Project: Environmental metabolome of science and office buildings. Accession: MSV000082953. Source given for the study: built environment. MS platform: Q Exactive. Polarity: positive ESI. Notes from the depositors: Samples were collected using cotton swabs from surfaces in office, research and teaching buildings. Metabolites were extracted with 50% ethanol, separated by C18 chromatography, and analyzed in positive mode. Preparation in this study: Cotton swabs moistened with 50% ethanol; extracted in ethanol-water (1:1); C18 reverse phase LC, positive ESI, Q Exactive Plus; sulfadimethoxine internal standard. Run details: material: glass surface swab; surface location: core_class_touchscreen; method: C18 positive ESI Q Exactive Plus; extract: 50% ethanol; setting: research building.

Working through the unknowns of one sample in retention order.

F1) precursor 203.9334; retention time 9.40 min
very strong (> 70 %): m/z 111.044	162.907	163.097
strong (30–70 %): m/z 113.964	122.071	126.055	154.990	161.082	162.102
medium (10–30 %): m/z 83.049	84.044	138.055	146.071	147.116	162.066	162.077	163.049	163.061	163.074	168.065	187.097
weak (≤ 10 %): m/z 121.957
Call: Unassigned.

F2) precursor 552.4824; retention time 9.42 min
very strong (> 70 %): m/z 89.060
strong (30–70 %): m/z 133.086
medium (10–30 %): m/z 57.070 [C4H9+]	71.086 [C5H11+]	85.101 [C6H13+]	177.112	283.175 [C12H27O7+]	535.456 [C30H63O7+]
weak (≤ 10 %): m/z 59.049 [C3H7O+]	69.070	70.051	73.065 [C4H9O+]	83.086 [C6H11+]	87.044	90.063	97.101 [C7H13+]	99.117	107.070	111.117	117.091 [C6H13O2+]	130.086	341.341
Call: [M+NH4]+ of C30H62O7; a weak lead is CCCCCCCCCCCCCCCCCCOCCOCCOCCOCCOCCOCCO or something close to it. Estimated probability 0.67.
Candidates for C30H62O7 [M+NH4]+, with the chance of each: CCCCCCCCCCCCCCCCCCOCCOCCOCCOCCOCCOCCO: 67% | something else: 33%

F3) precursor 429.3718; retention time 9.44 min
very strong (> 70 %): m/z 429.372 [precursor]
medium (10–30 %): m/z 81.070 [C6H9+]	411.362 [C29H47O+]
weak (≤ 10 %): m/z 57.070 [C4H9+]	69.070 [C5H9+]	71.086 [C5H11+]	83.085 [C6H11+]	85.101 [C6H13+]	95.085 [C7H11+]	97.101 [C7H13+]	107.085 [C8H11+]	109.101 [C8H13+]	121.101 [C9H13+]	123.117 [C9H15+]	133.101 [C10H13+]	135.117 [C10H15+]	145.101 [C11H13+]	147.117 [C11H15+]	157.101 [C12H13+]	159.117 [C12H15+]	175.111 [C12H15O+]	393.351 [C29H45+]
Call: [M+H]+ of C29H48O2; a weak lead is CCC(CCC(C)C1CCC2C3C(=O)C=C4CC(O)CCC4(C)C3CCC12C)C(C)C or something close to it. Class: Steroids and steroid derivatives. Estimated probability 0.50.
Candidates for C29H48O2 [M+H]+, with the chance of each: CCC(CCC(C)C1CCC2C3C(=O)C=C4CC(O)CCC4(C)C3CCC12C)C(C)C: 12% | 6alpha-hydroxystigmast-4-en-3-one, CCC(CCC(C)C1CCC2C3CC(O)C4=CC(=O)CCC4(C)C3CCC12C)C(C)C: 10% | CCC(CCC(C)C1CCC2C3C(C=O)=C4CC(O)CCC4(C)C3CCC12C)C(C)C: 5% | something else: 73%

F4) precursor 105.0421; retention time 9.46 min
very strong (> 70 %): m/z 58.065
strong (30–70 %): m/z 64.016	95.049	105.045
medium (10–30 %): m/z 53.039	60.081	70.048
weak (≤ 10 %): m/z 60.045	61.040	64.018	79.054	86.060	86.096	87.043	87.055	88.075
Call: Low-mass fragments fit 60.045 C2H6NO+, 53.039 C4H5+.

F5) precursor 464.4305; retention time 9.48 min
very strong (> 70 %): m/z 71.086 [C5H11+]	89.060
strong (30–70 %): m/z 57.070 [C4H9+]	59.049 [C3H7O+]	85.101 [C6H13+]	133.086	195.123 [C8H19O5+]	447.403 [C26H55O5+]
medium (10–30 %): m/z 113.132 [C8H17+]	117.091 [C6H13O2+]	177.112	448.407
weak (≤ 10 %): m/z 69.070	73.065	81.070	83.085	97.101 [C7H13+]	107.070 [C4H11O3+]	109.101 [C8H13+]	130.086	151.097	171.137 [C10H19O2+]
Call: [M+NH4]+ of C26H54O5; a weak lead is 2-[2-[2-(2-octadecoxyethoxy)ethoxy]ethoxy]ethanol, CCCCCCCCCCCCCCCCCCOCCOCCOCCOCCO or something close to it. Estimated probability 0.52.
Candidates for C26H54O5 [M+NH4]+, with the chance of each: 2-[2-[2-(2-octadecoxyethoxy)ethoxy]ethoxy]ethanol, CCCCCCCCCCCCCCCCCCOCCOCCOCCOCCO: 42% | something else: 58%

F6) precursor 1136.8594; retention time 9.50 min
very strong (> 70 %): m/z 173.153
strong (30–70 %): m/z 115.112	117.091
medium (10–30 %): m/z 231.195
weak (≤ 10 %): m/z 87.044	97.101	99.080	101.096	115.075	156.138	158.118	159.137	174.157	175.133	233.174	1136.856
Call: Low-mass fragments fit 173.153 C10H21O2+, 117.091 C6H13O2+, 115.112 C7H15O+, 115.075 C6H11O2+, 101.096 C6H13O+.

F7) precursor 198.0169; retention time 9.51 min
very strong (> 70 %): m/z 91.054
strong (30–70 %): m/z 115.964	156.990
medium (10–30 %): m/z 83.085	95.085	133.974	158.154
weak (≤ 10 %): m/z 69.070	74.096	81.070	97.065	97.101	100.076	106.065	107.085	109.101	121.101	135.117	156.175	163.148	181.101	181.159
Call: No confident match or formula.

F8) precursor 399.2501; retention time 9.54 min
very strong (> 70 %): m/z 57.070 [C4H9+]	199.073 [C6H16O5P+]
strong (30–70 %): m/z 55.055 [C4H7+]	83.085 [C6H11+]	101.096 [C6H13O+]	299.161 [C12H28O6P+]	372.206
medium (10–30 %): m/z 59.049 [C3H7O+]	70.034	71.086 [C5H11+]	98.984 [H4O4P+]	101.060 [C5H9O2+]	111.044 [C6H7O2+]	129.054 [C6H9O3+]	142.123	143.010 [C2H8O5P+]	147.065 [C6H11O4+]	311.295
weak (≤ 10 %): m/z 73.028 [C3H5O2+]	83.049 [C5H7O+]	117.959	309.278
Call: Tentatively Tri(butoxyethyl)phosphate, CCCCOCCOP(=O)(OCCOCCCC)OCCOCCCC (C18H39O7P, [M+H]+). Estimated probability 0.52.
Candidates for C18H39O7P [M+H]+, with the chance of each: Tri(butoxyethyl)phosphate, CCCCOCCOP(=O)(OCCOCCCC)OCCOCCCC: 52% | something else: 48%

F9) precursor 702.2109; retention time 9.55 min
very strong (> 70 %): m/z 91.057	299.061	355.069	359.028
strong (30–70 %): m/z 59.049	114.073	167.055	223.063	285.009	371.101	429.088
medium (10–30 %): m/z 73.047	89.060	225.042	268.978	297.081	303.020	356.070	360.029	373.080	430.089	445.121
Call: Reads as siloxane background ion. Estimated probability 0.95.

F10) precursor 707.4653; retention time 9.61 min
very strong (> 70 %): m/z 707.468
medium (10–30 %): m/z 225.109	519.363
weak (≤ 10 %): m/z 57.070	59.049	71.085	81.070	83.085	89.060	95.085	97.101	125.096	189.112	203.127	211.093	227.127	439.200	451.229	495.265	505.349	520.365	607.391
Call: Low-mass fragments fit 125.096 C8H13O+, 97.101 C7H13+, 95.085 C7H11+, 89.060 C4H9O2+, 83.085 C6H11+, 81.070 C6H9+, 71.085 C5H11+, 59.049 C3H7O+, 57.070 C4H9+.

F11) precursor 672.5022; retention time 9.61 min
very strong (> 70 %): m/z 59.049 [C3H7O+]
strong (30–70 %): m/z 129.091 [C7H13O2+]	417.225
medium (10–30 %): m/z 57.034 [C3H5O+]	57.070 [C4H9+]	71.086 [C5H11+]	85.101 [C6H13+]	87.044 [C4H7O2+]	89.060	95.085 [C7H11+]	97.101 [C7H13+]	117.091 [C6H13O2+]	125.096 [C8H13O+]	133.086	173.153 [C10H21O2+]	189.112 [C9H17O4+]	227.127 [C12H19O4+]
weak (≤ 10 %): m/z 67.054 [C5H7+]	71.049 [C4H7O+]	81.070 [C6H9+]	109.101 [C8H13+]	313.274 [C19H37O3+]
Call: Tentative composition C37H70NO9+.

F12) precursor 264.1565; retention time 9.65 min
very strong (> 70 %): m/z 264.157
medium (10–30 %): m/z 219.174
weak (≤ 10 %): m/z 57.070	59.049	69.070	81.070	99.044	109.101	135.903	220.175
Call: Reads as siloxane background ion. This scan alone may not settle the call. Estimated probability 0.93.

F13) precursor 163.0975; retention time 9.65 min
very strong (> 70 %): m/z 163.098 [precursor]
strong (30–70 %): m/z 105.033	122.071 [C6H8N3+]	123.079 [C6H9N3+•]
medium (10–30 %): m/z 54.034 [C3H4N+]	81.045 [C4H5N2+]	82.052	136.087 [C7H10N3+]	140.082
weak (≤ 10 %): m/z 81.070	95.060 [C5H7N2+]	98.071	106.037	107.085	120.055	121.064	121.076	121.101	123.055	131.049	135.104	146.071
Call: The ion is C8H11N4+. Estimated probability 1.00.

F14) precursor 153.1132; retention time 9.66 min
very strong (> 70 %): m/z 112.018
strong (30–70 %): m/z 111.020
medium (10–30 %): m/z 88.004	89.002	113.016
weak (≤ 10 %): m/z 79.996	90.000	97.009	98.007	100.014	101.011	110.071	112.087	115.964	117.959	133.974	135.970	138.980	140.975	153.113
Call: The ion is C7H13N4+. This scan alone may not settle the call. Much of the strong signal is not assigned to this ion.

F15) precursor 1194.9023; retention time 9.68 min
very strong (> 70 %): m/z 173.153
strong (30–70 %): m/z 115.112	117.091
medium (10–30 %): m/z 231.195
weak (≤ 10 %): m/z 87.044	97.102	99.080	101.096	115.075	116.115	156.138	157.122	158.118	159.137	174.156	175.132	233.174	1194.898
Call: Low-mass fragments fit 173.153 C10H21O2+, 156.138 C9H18NO+, 117.091 C6H13O2+, 115.112 C7H15O+, 115.075 C6H11O2+, 101.096 C6H13O+.
